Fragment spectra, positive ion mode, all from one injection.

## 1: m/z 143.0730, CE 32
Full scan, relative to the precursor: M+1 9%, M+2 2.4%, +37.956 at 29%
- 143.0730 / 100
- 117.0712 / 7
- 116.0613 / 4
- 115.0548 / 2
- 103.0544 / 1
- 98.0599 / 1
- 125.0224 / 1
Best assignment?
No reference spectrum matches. No formula scored well. Mass differences fit HCN to 116.0613. Small ions: 115.0548 C9H7+, 103.0544 C8H7+. Elutes at 268 s.

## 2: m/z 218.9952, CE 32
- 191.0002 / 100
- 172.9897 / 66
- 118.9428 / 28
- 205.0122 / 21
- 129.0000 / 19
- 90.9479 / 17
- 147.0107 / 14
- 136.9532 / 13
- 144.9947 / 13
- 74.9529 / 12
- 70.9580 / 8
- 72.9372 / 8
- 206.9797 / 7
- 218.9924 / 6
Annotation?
Probably not a sample metabolite as such: iron adduct ion, FeC7H10NO2Na+. Confidence 0.91. The spectrum may be mixed. Elutes at 262 s.

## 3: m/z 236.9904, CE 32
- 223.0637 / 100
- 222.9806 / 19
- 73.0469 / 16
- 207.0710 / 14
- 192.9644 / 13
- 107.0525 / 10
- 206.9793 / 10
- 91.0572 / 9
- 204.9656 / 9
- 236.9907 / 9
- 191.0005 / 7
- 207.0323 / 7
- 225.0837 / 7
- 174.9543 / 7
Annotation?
Likely siloxane background ion. Confidence 0.95. The spectrum may be mixed. Elutes at 264 s.

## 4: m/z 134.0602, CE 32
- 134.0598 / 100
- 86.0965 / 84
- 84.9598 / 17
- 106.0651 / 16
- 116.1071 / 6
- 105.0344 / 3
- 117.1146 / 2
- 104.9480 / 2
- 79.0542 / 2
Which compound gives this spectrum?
Best ion formula, uncertain: C8H8NO+. This ion alone may not settle the call. The spectrum may be mixed. Elutes at 265 s.

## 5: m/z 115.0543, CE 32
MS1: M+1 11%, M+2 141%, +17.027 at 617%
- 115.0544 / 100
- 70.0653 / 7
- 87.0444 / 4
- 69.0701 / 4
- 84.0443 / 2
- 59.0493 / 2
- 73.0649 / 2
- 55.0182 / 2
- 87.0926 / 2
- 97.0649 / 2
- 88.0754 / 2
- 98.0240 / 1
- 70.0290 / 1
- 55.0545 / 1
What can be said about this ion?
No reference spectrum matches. No formula scored well. Elutes at 269 s.

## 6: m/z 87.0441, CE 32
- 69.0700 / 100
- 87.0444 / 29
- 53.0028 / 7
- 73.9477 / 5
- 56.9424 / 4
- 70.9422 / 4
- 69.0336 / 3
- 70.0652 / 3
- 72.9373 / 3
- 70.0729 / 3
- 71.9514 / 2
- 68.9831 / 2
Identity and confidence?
Best ion formula, uncertain: C4H7O2+. This spectrum alone may not be enough to confirm it. Some main peaks are unassigned, so the spectrum may be mixed. The spectrum may be mixed. Elutes at 262 s.

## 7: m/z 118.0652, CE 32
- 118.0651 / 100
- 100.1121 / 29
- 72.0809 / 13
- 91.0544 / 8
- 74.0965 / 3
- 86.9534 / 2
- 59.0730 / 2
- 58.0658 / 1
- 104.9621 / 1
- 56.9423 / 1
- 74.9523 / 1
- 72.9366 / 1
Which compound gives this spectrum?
Composition C8H8N+; not identified further. The spectrum may be mixed. Elutes at 268 s.

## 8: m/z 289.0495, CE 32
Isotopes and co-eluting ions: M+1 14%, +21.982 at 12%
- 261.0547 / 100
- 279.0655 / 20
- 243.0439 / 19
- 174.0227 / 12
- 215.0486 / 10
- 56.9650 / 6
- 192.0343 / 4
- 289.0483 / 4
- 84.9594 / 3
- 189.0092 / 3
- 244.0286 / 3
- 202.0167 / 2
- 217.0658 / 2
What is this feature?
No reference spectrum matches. Formula candidates: C10H13N2O6S+ 0.27. Mass differences fit CO to 261.0547, CH2O2 to 243.0439. Elutes at 268 s.

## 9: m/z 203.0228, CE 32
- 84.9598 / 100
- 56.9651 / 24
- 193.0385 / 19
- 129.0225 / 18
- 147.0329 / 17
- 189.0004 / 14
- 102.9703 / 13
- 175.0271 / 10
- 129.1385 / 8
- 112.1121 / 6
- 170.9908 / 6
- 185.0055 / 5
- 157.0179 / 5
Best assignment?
Probably not a sample metabolite as such: calcium adduct ion, CaC6H11O5+. Confidence 0.87. The spectrum may be mixed. Elutes at 262 s.

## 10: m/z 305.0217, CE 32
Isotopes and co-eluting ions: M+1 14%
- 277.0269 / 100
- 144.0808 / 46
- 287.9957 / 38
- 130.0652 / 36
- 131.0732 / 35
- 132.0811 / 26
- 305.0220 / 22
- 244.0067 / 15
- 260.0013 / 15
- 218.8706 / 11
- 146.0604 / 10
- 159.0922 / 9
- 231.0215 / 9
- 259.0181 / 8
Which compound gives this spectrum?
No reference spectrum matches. No formula scored well. Mass differences fit NH3 to 287.9957, CO to 277.0269, CH3NO to 260.0013. Small ions: 130.0652 C9H8N+. Elutes at 269 s.

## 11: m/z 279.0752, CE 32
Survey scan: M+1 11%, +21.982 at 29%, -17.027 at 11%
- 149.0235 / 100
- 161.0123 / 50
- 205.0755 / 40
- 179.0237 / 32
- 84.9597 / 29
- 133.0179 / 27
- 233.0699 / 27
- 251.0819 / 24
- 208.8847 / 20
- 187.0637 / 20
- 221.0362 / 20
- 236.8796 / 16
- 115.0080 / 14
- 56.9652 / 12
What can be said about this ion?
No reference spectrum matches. No formula scored well. Mass differences fit CH2O2 to 233.0699, C2H2O3 to 205.0755, C6H10O4 to 133.0179. Elutes at 264 s.

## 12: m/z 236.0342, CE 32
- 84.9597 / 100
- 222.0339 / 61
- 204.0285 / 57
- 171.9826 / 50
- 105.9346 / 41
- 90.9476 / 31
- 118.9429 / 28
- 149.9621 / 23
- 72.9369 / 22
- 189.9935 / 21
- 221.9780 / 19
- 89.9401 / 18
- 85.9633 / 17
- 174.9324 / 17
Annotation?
Likely inorganic or metal-containing ion. Confidence 0.80. The spectrum may be mixed. Elutes at 263 s.

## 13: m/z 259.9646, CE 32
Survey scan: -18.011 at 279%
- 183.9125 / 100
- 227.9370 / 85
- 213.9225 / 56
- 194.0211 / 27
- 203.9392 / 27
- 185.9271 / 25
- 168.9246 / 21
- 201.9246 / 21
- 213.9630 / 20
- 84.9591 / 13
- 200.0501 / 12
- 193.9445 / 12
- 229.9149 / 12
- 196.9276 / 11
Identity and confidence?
Likely inorganic or metal-containing ion. Confidence 0.80. Elutes at 265 s.

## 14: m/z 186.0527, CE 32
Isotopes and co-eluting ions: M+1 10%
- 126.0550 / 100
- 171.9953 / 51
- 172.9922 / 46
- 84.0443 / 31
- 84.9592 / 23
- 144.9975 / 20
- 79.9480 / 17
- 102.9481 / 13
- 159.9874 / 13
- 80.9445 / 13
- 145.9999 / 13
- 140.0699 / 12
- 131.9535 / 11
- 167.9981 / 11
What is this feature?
Composition C9H9NNaO2+; not identified further. This ion alone may not settle the call. Some main peaks are unassigned, so the spectrum may be mixed. Elutes at 267 s.

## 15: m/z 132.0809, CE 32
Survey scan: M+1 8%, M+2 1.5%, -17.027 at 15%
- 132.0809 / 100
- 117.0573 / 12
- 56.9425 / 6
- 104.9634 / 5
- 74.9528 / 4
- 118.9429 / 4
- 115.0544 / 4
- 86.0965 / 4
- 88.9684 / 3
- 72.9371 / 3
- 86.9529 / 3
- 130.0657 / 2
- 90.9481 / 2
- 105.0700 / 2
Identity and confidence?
Composition C9H10N+; not identified further. Elutes at 268 s.

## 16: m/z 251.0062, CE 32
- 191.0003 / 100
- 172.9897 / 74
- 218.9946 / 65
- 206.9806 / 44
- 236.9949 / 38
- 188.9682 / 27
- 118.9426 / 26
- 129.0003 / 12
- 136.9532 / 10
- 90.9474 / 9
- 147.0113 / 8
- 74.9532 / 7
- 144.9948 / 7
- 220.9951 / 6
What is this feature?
Likely inorganic or metal-containing ion. A better scan would help confirm this. Confidence 0.78. The spectrum may be mixed. Elutes at 263 s.

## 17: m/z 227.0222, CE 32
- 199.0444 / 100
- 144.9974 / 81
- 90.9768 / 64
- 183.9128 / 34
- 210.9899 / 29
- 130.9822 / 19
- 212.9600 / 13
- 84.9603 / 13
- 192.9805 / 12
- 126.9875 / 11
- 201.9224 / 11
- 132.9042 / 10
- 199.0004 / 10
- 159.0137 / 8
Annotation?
Likely inorganic or metal-containing ion. Confidence 0.80. The spectrum may be mixed. Elutes at 262 s.

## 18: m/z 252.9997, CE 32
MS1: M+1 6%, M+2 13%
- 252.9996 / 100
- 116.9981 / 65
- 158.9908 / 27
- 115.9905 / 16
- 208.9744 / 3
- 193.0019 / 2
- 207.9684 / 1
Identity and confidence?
Ion C6H14NaO3S3+, likely [M+Na]+ of C6H14O3S3; structure open. This ion alone may not settle the call. Confidence 0.86. Elutes at 265 s.
Fragment ions: 252.9996 C6H14NaO3S3+ precursor; 208.9744 C4H10NaO2S3+ (loss of C2H4O); 158.9908 C4H8NaOS2+ (loss of C2H6O2S); 116.9981 C2H6NaO2S+

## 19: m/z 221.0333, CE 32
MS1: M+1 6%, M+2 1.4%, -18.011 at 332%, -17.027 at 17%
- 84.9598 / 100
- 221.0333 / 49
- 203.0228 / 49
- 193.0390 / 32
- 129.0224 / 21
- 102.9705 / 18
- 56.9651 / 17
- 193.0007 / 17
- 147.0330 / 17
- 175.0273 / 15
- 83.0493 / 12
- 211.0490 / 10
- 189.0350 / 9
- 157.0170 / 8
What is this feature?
Probably not a sample metabolite as such: calcium adduct ion, CaC6H13O6+. Confidence 0.94. Elutes at 263 s.

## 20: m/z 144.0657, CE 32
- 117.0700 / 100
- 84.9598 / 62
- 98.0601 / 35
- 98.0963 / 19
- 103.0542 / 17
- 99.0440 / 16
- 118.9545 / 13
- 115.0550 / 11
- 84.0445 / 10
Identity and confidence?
Best ion formula, uncertain: C6H10NO3+. This ion alone may not settle the call. The spectrum may be mixed. Elutes at 267 s.

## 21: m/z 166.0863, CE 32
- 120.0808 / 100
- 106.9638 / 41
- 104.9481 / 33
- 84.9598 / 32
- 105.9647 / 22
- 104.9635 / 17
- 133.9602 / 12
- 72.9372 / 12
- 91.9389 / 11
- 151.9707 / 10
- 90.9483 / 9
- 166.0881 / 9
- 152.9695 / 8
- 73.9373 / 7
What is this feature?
Composition C9H12NO2+; not identified further. Some main peaks are unassigned, so the spectrum may be mixed. The spectrum may be mixed. Elutes at 266 s.

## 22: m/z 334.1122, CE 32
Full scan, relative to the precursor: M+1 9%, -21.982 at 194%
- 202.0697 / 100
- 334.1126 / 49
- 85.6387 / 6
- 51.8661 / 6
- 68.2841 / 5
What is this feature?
Best ion formula, uncertain: C12H17N5NaO5+. A better scan would help confirm this. Confidence 0.75. Elutes at 265 s.
Fragment ions: 334.1126 C12H17N5NaO5+ precursor; 202.0697 C7H9N5NaO+
Candidates for C12H17N5O5 [M+Na]+, with the chance of each: 25% N2,N2-Dimethylguanosine, CN(C)c1nc2c(ncn2C2OC(CO)C(O)C2O)c(=O)[nH]1; 3% CCNc1nc2c(ncn2C2OC(CO)C(O)C2O)c(=O)[nH]1; 72% something else

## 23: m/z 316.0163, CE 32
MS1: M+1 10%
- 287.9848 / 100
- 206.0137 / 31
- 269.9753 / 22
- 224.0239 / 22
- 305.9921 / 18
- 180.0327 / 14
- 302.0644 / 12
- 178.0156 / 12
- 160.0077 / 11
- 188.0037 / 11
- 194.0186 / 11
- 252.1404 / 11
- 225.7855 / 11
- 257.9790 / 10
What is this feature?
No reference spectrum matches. No formula scored well. Mass differences fit C2H4 to 287.9848, C2H6O to 269.9753. Elutes at 266 s.

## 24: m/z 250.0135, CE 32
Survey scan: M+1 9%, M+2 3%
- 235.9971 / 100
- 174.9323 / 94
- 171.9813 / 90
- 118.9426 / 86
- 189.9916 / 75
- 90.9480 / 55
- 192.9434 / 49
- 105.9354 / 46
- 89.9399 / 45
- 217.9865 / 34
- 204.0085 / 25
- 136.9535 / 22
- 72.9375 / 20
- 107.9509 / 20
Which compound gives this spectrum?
Likely inorganic or metal-containing ion. Confidence 0.80. Elutes at 263 s.

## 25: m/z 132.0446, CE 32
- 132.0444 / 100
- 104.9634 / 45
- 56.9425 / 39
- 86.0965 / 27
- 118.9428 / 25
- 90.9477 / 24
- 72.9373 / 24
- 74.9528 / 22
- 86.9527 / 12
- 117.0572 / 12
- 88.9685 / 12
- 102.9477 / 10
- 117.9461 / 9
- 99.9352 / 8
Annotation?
Best ion formula, uncertain: C8H6NO+. Possibly formed in the source. Some main peaks are unassigned, so the spectrum may be mixed. The spectrum may be mixed. Elutes at 267 s.

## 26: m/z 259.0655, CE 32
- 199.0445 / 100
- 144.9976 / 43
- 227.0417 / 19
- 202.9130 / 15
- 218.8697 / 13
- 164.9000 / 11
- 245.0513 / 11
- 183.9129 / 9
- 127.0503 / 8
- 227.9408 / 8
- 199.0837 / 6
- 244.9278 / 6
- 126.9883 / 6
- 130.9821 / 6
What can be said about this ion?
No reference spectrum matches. No formula scored well. Mass differences fit C2H4O2 to 199.0445. Small ions: 127.0503 C5H7N2O2+. Elutes at 264 s.

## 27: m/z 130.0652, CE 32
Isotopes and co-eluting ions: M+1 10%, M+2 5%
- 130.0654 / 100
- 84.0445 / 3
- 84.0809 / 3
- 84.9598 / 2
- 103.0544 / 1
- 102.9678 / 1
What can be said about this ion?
Best ion formula, uncertain: C9H8N+. Elutes at 268 s.

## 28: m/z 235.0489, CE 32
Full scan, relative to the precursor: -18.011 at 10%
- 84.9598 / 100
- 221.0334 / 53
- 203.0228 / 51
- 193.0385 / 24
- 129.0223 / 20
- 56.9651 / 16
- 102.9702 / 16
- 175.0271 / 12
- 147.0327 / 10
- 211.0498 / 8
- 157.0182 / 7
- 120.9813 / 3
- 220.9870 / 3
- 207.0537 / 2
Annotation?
Probably not a sample metabolite as such: calcium adduct ion, CaC8H14NO3Na+. Confidence 0.61. Elutes at 262 s.

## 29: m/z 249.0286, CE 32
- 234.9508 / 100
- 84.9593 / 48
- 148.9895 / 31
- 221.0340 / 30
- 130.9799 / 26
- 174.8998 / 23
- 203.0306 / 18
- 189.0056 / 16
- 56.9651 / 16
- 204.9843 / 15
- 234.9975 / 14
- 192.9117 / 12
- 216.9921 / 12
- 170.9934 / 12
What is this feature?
Likely inorganic or metal-containing ion. Confidence 0.80. The spectrum may be mixed. Elutes at 264 s.

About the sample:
Source: Homo sapiens
Instrument: Thermo Q Exactive HF-X Orbitrap
Run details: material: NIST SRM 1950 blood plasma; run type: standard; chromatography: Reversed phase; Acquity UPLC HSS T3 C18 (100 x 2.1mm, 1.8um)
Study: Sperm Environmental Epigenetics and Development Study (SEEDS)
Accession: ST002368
